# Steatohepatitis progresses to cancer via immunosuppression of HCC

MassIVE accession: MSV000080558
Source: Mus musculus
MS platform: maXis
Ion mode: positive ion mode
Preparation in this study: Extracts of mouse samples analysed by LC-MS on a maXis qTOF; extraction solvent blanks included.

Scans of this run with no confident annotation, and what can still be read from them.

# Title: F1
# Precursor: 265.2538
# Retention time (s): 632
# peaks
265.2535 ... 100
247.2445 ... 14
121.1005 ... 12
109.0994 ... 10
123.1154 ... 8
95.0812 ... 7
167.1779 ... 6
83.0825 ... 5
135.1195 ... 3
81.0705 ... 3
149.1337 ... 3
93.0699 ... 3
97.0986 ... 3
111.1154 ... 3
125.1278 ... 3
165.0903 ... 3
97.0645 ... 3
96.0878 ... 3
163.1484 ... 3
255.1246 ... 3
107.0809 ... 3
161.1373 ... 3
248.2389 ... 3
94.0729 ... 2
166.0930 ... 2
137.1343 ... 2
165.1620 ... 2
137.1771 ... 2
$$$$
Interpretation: Ion formula C18H33O+; adduct and structure open.

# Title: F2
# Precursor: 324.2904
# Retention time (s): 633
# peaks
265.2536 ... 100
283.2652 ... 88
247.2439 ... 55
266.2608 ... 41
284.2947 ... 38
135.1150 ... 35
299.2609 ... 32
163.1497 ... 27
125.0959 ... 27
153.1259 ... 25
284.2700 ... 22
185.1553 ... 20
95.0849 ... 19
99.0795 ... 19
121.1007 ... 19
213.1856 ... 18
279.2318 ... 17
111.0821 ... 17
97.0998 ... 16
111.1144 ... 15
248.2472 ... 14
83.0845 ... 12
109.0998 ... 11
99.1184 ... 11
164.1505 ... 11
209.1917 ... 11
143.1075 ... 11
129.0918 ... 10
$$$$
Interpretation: Best ion formula, uncertain: C20H38NO2+. A better scan would help confirm this.

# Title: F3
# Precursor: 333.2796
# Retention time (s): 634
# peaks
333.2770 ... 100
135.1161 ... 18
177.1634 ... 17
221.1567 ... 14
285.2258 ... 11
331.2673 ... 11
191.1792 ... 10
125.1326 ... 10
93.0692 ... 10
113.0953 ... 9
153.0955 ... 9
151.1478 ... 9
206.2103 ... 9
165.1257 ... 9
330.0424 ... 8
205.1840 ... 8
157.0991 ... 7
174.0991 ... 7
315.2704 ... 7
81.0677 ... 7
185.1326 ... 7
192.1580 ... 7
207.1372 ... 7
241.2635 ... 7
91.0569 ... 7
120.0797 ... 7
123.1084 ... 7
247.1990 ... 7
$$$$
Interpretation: Small ions: 151.1478 C11H19+, 135.1161 C10H15+, 125.1326 C9H17+, 120.0797 C8H10N+, 93.0692 C7H9+. Often a marker: 120.0797 (phenylalanine immonium); isomers are possible.

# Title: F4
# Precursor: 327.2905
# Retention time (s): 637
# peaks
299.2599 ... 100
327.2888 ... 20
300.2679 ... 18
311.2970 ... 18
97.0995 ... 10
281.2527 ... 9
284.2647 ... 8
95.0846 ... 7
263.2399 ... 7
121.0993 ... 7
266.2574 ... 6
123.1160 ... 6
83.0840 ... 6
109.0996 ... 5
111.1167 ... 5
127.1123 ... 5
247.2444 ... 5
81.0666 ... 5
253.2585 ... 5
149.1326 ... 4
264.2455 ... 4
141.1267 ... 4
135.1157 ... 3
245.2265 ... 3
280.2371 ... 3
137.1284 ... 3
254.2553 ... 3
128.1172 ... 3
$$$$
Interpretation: Best ion formula, uncertain: C20H39O3+. A better scan would help confirm this.

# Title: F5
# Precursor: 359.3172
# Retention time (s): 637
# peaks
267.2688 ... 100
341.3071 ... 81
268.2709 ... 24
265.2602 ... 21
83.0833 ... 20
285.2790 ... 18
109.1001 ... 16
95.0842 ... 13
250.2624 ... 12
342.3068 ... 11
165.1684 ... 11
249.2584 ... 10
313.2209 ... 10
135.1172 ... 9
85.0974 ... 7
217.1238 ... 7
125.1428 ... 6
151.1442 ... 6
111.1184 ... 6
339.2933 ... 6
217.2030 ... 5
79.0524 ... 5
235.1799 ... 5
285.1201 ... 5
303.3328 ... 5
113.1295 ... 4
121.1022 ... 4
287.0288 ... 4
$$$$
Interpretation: Ion C21H43O4+, likely [M+H]+ of C21H42O4; structure open.

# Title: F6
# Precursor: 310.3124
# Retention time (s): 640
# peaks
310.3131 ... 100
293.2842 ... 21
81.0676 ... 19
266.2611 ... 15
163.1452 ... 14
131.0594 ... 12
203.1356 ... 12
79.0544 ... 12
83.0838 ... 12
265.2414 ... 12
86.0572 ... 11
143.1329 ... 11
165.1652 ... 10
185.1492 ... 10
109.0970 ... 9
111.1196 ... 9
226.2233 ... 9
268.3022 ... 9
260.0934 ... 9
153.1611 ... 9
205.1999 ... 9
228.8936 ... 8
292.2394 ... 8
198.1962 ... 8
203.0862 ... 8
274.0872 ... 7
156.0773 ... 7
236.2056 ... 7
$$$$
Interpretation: Losses from the precursor: NH3 to 293.2842. Small ions: 79.0544 C6H7+.

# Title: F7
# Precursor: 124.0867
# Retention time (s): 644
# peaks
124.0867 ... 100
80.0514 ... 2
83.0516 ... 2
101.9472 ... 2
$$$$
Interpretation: Ion formula C6H10N3+; adduct and structure open. A better scan would help confirm this.

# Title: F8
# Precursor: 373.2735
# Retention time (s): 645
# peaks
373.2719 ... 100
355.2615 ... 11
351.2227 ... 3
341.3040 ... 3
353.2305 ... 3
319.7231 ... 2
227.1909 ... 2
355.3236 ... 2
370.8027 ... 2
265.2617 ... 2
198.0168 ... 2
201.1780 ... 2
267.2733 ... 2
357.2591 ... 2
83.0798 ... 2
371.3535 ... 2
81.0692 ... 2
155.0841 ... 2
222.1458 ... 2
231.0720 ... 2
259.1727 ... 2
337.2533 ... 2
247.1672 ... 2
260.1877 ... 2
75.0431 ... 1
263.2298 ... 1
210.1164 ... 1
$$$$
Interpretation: Best ion formula, uncertain: C24H37O3+.

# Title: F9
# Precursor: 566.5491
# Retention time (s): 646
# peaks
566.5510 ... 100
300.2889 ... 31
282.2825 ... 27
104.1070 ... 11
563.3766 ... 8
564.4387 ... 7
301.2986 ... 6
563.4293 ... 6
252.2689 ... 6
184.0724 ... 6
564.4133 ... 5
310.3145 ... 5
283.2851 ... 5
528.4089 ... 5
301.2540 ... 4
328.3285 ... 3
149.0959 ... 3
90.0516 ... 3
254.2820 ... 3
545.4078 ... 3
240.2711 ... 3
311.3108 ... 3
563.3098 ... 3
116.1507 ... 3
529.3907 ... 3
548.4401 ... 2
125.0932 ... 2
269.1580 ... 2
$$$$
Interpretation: Ion formula C36H72NO3+; adduct and structure open. A better scan would help confirm this.

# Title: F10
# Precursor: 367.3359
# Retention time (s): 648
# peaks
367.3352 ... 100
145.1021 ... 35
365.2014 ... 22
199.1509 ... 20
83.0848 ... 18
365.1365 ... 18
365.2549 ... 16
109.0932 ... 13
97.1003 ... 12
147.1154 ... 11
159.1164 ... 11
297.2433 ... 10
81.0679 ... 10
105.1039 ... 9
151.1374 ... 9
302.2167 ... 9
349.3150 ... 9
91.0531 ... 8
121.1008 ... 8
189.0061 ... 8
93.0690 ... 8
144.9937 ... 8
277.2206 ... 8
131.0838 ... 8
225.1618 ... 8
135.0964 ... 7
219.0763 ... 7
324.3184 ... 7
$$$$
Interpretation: Best ion formula, uncertain: C27H43+. A better scan would help confirm this.

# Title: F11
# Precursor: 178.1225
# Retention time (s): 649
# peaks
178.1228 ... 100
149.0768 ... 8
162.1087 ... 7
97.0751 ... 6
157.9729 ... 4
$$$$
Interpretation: Best ion formula, uncertain: C11H16NO+.

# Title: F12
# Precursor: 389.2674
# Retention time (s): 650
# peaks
329.2468 ... 100 C22H33O2+ (loss of H5NaO2)
330.2465 ... 29
387.2828 ... 13
389.2632 ... 13 precursor
221.1714 ... 10
172.1157 ... 9
119.0772 ... 8
317.1963 ... 8
133.1008 ... 7 C10H13+
143.0689 ... 7
173.1301 ... 7
185.1349 ... 6
295.2944 ... 6
387.3287 ... 6
339.2030 ... 6
167.0916 ... 6
347.2331 ... 6
355.2687 ... 6
223.0484 ... 5
351.2827 ... 5
373.2649 ... 5
313.6661 ... 5
313.9966 ... 5
314.1203 ... 5
293.2861 ... 5
369.3228 ... 5
387.3654 ... 5
307.2652 ... 4
$$$$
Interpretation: Ion C22H38NaO4+, likely [M+Na]+ of C22H38O4; structure open. Likely class: Prenol lipids. Estimated probability 0.80.
Candidates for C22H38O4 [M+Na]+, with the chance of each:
- CC(=O)OC1(C)CCC2C(C)(C)CCCC2(C)C1CCC(C)CC(=O)O (30%)
- CC(=O)OC(C)CCC1C(C)(OC(C)=O)CCC2C(C)(C)CCCC21C (4%)
- C=CC(C)(O)CCC1C(C)(O)CC(OC(C)=O)C2C(C)(C)CCCC21C (3%)
- none of these (63%)

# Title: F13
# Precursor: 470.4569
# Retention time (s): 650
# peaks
470.4579 ... 100 precursor
300.2905 ... 23 C18H38NO2+ (loss of C11H22O)
282.2767 ... 17
301.2979 ... 10
186.1850 ... 8 C11H24NO+
328.3218 ... 8 C20H42NO2+ (loss of C9H18O)
310.3140 ... 4
81.0692 ... 4 C6H9+
310.2607 ... 3
270.2801 ... 3
468.3234 ... 3
297.2344 ... 3
324.2702 ... 3
205.7572 ... 3
329.3307 ... 3
214.2173 ... 3
161.2120 ... 2
349.2572 ... 2
397.1870 ... 2
124.0386 ... 2
300.1717 ... 2
454.3026 ... 2
468.3542 ... 2
461.8284 ... 2
187.0858 ... 2
133.0969 ... 2
253.2211 ... 2
385.3567 ... 2
$$$$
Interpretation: Tentatively the lipid Cer 29:0;O2 (C29H59NO3, [M+H]+). Estimated probability 0.53.

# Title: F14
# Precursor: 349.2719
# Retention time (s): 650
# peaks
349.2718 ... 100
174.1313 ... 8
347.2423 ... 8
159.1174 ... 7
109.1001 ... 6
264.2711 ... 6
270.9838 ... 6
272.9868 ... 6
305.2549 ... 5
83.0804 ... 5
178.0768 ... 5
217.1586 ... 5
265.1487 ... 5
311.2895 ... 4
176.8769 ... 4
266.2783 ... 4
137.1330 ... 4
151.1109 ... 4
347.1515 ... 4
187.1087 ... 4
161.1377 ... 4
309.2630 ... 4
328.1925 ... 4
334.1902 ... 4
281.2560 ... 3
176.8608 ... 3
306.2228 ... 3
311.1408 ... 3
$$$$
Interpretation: Ion formula C20H38NaO3+; adduct and structure open. This ion alone may not settle the call.

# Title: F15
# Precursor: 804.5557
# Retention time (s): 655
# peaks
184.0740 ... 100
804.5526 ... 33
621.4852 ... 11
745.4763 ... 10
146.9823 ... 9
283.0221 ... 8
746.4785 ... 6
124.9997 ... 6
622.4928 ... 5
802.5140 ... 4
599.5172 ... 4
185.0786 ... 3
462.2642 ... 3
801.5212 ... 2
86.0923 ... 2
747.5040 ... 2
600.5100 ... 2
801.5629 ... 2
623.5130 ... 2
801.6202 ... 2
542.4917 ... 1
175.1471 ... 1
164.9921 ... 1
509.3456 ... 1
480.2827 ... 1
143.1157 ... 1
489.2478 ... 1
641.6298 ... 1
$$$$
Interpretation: Ion formula C46H79NO8P+; adduct and structure open. A better scan would help confirm this.

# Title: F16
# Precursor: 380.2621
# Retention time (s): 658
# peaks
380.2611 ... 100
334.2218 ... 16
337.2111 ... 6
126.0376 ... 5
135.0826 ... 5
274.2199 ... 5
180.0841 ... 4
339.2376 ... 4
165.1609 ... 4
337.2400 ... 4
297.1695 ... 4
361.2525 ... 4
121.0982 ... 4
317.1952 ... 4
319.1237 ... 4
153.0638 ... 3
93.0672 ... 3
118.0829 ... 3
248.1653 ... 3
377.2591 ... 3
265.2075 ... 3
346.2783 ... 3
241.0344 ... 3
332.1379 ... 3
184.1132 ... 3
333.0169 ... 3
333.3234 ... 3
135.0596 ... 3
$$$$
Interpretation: No confident match or formula.

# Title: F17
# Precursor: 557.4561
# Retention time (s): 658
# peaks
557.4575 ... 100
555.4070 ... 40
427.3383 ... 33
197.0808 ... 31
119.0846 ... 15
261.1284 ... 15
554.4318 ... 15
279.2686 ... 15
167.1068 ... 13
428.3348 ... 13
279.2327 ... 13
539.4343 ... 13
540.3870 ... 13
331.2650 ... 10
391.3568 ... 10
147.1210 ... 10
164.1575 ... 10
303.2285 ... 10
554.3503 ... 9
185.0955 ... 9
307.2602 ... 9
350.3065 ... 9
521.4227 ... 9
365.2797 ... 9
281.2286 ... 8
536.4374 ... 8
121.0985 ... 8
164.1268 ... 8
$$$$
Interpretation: Best ion formula, uncertain: C36H61O4+. A better scan would help confirm this.

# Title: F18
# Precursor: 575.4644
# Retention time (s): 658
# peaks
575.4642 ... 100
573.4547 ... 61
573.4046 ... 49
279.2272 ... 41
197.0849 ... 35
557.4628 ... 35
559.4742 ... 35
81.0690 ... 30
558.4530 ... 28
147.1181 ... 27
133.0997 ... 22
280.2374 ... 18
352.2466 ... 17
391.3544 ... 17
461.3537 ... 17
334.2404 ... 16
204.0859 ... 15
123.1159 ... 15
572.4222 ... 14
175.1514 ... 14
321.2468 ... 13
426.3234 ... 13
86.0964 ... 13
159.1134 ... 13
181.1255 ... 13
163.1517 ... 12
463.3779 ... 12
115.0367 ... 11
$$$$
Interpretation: Small ions: 123.1159 C9H15+, 86.0964 C5H12N+, 81.0690 C6H9+. Often a marker: 86.0964 (leucine or isoleucine immonium); isomers are possible.

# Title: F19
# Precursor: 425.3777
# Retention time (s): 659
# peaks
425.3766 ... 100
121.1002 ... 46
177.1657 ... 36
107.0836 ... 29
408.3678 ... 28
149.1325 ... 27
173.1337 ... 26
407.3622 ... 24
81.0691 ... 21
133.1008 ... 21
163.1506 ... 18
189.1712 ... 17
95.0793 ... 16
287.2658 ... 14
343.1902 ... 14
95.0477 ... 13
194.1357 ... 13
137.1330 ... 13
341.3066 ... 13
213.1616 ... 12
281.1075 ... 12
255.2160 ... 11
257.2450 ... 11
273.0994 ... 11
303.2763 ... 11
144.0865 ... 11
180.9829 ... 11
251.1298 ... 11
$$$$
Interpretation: Best ion formula, uncertain: C30H49O+. Much of the strong signal is not assigned to this ion.
